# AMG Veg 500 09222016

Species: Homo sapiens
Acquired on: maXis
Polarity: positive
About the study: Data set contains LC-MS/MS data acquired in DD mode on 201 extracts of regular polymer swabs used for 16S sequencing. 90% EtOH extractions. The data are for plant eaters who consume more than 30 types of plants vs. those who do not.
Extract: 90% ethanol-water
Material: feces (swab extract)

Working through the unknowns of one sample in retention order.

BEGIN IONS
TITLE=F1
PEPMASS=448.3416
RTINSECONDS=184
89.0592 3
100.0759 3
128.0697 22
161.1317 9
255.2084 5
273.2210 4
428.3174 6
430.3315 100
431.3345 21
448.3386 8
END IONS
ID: The ion is C27H46NO4+.

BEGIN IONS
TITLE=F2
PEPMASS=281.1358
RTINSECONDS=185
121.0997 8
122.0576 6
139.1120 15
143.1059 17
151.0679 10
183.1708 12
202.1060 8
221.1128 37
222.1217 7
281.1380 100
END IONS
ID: Precursor loses C2H4O2 to 221.1128. By mass alone: 143.1059 C8H15O2+, 121.0997 C9H13+. No formula scored well. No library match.

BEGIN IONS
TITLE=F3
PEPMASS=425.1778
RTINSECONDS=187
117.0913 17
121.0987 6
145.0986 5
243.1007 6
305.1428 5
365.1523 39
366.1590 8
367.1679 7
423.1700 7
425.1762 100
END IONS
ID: Tentative composition C19H30NaO9+. This scan alone may not settle the call.

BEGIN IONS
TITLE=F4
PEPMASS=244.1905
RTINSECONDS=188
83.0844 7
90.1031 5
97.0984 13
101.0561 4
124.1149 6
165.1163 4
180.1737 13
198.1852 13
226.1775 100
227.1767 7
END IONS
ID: The ion is C13H26NO3+. This scan alone may not settle the call.

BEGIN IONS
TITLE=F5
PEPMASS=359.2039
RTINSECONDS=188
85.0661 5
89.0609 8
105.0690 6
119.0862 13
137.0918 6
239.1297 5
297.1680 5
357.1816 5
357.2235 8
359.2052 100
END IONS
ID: By mass alone: 105.0690 C8H9+. No formula scored well. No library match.

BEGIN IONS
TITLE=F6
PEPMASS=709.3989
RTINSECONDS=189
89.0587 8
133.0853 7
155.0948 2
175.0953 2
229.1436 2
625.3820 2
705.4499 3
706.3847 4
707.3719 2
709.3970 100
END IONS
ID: By mass alone: 133.0853 C6H13O3+, 89.0587 C4H9O2+. Often a marker: 133.0853 (polyethylene glycol unit), 89.0587 (polyethylene glycol unit); isomers are possible. No formula scored well. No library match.

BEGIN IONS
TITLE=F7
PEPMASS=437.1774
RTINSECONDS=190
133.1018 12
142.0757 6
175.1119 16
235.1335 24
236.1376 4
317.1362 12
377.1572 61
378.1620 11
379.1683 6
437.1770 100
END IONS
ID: Tentative composition C20H30NaO9+. This scan alone may not settle the call.

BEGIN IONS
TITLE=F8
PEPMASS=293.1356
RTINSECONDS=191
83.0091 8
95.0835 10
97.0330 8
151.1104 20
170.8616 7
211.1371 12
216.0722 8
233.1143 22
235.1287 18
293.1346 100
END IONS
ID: Tentative composition C14H22NaO5+.
